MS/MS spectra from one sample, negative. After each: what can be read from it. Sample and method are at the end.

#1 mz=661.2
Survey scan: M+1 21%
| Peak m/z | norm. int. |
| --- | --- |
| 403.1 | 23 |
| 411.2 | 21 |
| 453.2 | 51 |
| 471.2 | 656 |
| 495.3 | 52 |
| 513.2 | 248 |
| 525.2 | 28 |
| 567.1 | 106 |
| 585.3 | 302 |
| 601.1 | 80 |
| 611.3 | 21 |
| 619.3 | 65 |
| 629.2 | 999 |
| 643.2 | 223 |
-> Best ion formula, uncertain: C22H36F3O19-. This ion alone may not settle the call. Observed at 25.3 min. Collision energy 35.

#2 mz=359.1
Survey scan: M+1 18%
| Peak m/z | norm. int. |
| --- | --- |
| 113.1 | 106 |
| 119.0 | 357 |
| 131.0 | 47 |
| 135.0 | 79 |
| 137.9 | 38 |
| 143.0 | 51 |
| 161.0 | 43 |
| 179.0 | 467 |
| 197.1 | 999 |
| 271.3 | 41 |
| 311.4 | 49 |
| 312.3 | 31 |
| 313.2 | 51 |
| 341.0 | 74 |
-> Best ion formula, uncertain: C15H19O10-. The call may need more than this one scan. Observed at 25.5 min. Collision energy 35.

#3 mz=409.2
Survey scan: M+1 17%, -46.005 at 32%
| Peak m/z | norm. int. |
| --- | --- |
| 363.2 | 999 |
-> Best ion formula, uncertain: C17H29O11-. A better scan would help confirm this. Observed at 25.6 min. Collision energy 35.

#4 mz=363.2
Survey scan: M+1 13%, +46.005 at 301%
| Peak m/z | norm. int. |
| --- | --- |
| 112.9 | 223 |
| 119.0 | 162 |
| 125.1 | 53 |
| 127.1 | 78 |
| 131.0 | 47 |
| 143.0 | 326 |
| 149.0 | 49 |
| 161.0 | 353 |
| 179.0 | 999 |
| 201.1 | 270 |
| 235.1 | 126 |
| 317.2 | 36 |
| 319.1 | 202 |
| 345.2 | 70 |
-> Best ion formula, uncertain: C16H27O9-. This ion alone may not settle the call. Observed at 25.7 min. Collision energy 35.

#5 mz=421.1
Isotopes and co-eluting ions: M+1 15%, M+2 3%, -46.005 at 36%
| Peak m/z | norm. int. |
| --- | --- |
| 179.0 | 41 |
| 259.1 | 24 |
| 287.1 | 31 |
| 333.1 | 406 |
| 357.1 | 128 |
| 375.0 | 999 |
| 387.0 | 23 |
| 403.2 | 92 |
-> Best ion formula, uncertain: C17H25O12-. A better scan would help confirm this. Observed at 25.7 min. Collision energy 35.

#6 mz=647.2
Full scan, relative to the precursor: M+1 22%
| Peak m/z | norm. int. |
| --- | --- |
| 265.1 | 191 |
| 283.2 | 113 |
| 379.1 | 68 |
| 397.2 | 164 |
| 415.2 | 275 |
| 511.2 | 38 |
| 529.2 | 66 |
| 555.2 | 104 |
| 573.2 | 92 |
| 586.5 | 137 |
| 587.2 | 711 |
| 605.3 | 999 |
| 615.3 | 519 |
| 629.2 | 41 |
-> Best ion formula, uncertain: C24H39O20-. A better scan would help confirm this. Observed at 25.8 min. Collision energy 35.

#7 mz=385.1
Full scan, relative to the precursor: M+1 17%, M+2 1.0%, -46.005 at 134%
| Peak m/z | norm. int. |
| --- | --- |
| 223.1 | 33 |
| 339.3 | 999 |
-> Best ion formula, uncertain: C14H25O12-. A better scan would help confirm this. Observed at 26.1 min. Collision energy 35.

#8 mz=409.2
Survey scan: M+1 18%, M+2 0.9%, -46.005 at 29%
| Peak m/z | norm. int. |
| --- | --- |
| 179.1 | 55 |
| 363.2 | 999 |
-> Composition C17H29O11-; not identified further. A better scan would help confirm this. Observed at 26.1 min. Collision energy 35.

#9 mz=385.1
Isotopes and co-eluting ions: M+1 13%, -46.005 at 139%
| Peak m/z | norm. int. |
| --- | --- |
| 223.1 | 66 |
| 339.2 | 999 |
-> Best ion formula, uncertain: C14H25O12-. A better scan would help confirm this. Observed at 26.1 min. Collision energy 35.

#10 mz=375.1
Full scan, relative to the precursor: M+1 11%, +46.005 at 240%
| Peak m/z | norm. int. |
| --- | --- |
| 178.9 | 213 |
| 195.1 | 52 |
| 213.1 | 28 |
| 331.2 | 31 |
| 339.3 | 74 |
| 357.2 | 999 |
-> Composition C16H23O10-; not identified further. This ion alone may not settle the call. Observed at 26.2 min. Collision energy 35.

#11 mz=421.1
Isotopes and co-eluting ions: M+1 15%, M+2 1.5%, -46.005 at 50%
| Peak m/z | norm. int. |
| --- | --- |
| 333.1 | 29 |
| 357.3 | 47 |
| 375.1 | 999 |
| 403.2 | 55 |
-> Composition C17H25O12-; not identified further. A better scan would help confirm this. Observed at 26.2 min. Collision energy 35.

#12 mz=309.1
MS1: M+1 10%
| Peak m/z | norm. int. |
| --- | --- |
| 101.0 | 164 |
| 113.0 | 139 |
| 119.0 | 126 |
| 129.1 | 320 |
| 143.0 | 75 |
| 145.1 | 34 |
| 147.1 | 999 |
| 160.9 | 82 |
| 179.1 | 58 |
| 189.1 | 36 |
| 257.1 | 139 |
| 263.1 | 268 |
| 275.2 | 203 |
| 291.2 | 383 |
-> Best ion formula, uncertain: C12H21O9-. A better scan would help confirm this. Observed at 26.2 min. Collision energy 35.

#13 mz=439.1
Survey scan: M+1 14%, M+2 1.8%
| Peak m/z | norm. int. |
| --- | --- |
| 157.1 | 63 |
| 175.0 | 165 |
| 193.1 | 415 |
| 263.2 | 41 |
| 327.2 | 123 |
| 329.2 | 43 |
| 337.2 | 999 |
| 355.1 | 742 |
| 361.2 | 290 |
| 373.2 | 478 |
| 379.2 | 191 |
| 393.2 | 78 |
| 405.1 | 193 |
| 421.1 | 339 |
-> Best ion formula, uncertain: C17H27O13-. A better scan would help confirm this. Observed at 26.3 min. Collision energy 35.

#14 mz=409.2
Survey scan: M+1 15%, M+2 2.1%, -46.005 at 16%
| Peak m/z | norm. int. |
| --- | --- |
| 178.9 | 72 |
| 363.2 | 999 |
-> Best ion formula, uncertain: C17H29O11-. A better scan would help confirm this. Observed at 26.5 min. Collision energy 35.

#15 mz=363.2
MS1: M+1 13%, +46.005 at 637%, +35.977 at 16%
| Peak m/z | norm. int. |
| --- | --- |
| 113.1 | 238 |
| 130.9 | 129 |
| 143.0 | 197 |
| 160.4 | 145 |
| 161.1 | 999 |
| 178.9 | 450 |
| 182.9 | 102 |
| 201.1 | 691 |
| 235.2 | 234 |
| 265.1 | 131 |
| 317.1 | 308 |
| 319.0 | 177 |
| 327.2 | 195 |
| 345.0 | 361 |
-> Best ion formula, uncertain: C16H27O9-. This ion alone may not settle the call. Observed at 26.6 min. Collision energy 35.

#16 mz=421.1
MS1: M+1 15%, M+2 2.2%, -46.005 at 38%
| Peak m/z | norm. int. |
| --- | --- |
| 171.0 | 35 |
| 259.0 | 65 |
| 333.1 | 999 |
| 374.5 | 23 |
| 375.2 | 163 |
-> Best ion formula, uncertain: C17H25O12-. This ion alone may not settle the call. Observed at 26.6 min. Collision energy 35.

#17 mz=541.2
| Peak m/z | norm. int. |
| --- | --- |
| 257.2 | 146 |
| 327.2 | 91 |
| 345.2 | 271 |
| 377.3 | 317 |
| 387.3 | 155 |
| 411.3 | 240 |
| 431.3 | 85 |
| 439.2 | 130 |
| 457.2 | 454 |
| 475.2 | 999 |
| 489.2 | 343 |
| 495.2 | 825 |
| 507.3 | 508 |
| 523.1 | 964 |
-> Best ion formula, uncertain: C22H37O15-. A better scan would help confirm this. The spectrum may be mixed. Observed at 26.7 min. Collision energy 35.

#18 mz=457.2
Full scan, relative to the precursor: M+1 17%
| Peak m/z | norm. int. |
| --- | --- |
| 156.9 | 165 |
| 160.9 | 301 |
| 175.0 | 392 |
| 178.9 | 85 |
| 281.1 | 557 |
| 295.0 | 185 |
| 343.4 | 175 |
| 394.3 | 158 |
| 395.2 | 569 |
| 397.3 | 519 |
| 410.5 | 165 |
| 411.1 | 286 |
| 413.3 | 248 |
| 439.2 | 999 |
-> Best ion formula, uncertain: C17H29O14-. A better scan would help confirm this. Observed at 26.8 min. Collision energy 35.

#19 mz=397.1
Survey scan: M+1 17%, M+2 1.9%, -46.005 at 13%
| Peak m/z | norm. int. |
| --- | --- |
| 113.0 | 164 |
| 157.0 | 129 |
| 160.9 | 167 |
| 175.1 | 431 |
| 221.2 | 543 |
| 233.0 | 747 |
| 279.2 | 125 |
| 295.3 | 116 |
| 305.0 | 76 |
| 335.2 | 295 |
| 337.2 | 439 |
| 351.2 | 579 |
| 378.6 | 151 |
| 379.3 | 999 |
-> Best ion formula, uncertain: C15H25O12-. The call may need more than this one scan. Observed at 26.8 min. Collision energy 35.

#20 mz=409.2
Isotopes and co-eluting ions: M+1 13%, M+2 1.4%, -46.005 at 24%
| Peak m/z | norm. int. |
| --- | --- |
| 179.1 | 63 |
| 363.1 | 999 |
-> Best ion formula, uncertain: C17H29O11-. A better scan would help confirm this. Observed at 26.9 min. Collision energy 35.

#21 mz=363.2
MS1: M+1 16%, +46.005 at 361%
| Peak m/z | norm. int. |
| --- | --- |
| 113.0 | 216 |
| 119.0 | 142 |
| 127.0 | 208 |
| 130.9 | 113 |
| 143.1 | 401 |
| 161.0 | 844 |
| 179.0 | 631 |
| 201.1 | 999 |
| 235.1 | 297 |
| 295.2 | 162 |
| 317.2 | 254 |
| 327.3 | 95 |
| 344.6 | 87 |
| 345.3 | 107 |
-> Best ion formula, uncertain: C16H27O9-. This ion alone may not settle the call. Observed at 27.0 min. Collision energy 35.

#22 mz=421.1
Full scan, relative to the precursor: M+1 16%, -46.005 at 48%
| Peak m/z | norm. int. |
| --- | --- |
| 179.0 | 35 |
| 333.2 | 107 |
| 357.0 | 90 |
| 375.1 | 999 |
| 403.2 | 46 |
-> Best ion formula, uncertain: C17H25O12-. This ion alone may not settle the call. Observed at 27.1 min. Collision energy 35.

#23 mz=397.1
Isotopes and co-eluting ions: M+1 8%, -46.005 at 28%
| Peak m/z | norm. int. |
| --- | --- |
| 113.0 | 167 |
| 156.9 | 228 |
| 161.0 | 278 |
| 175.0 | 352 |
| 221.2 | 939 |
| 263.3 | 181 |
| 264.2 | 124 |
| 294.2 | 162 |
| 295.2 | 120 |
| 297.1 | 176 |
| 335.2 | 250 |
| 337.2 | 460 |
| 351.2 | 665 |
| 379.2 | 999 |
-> Best ion formula, uncertain: C15H25O12-. The call may need more than this one scan. Observed at 27.2 min. Collision energy 35.

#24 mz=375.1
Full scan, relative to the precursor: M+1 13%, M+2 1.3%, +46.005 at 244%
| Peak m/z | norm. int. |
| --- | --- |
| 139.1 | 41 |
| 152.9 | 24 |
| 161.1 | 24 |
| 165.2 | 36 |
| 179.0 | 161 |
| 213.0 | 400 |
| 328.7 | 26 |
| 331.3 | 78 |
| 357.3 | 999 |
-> Best ion formula, uncertain: C16H23O10-. A better scan would help confirm this. Observed at 27.2 min. Collision energy 35.

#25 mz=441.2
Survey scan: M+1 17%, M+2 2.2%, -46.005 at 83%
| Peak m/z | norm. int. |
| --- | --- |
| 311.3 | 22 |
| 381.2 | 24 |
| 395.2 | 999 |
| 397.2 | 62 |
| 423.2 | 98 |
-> Best ion formula, uncertain: C17H29O13-. A better scan would help confirm this. Observed at 27.3 min. Collision energy 35.

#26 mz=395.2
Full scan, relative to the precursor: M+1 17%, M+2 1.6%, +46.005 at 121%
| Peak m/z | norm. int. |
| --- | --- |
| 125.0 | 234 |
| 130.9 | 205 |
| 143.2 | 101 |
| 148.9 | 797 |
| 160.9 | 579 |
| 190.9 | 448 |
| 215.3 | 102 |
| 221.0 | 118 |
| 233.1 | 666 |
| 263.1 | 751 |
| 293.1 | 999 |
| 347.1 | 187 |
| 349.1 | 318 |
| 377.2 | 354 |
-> Best ion formula, uncertain: C16H27O11-. This ion alone may not settle the call. Observed at 27.3 min. Collision energy 35.

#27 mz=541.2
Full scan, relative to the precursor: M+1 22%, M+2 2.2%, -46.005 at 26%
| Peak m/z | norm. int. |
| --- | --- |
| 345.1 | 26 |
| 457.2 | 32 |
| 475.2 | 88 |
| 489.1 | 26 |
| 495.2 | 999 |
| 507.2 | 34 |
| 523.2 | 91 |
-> Best ion formula, uncertain: C22H37O15-. A better scan would help confirm this. Observed at 27.7 min. Collision energy 35.

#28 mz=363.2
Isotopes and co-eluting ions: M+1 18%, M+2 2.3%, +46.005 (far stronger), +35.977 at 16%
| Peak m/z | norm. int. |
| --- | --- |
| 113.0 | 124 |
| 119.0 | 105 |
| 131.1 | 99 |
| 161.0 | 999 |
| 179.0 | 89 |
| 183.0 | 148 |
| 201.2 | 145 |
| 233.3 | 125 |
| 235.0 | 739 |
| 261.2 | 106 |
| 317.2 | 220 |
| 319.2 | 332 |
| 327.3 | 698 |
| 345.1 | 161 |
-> Best ion formula, uncertain: C16H27O9-. This ion alone may not settle the call. Observed at 27.8 min. Collision energy 35.

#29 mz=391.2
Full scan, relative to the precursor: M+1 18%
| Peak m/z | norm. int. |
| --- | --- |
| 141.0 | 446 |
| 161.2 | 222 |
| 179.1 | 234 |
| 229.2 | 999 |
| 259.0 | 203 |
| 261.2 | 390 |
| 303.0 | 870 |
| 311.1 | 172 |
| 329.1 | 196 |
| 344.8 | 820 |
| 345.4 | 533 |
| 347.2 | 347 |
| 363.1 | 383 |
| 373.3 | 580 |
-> Composition C17H27O10-; not identified further. This ion alone may not settle the call. Observed at 28.1 min. Collision energy 35.

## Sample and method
Listed for the study as a whole: Petroselinum crispum, blank sample
Mass spectrometer: LTQ-FT (Thermo Fisher Scientific)
Sample metadata: organism: Petroselinum crispum; cultivar: Paramount; treatment: greenhouse grown, 15N labeled
Data set: LC-MS analysis of parsley
Accession: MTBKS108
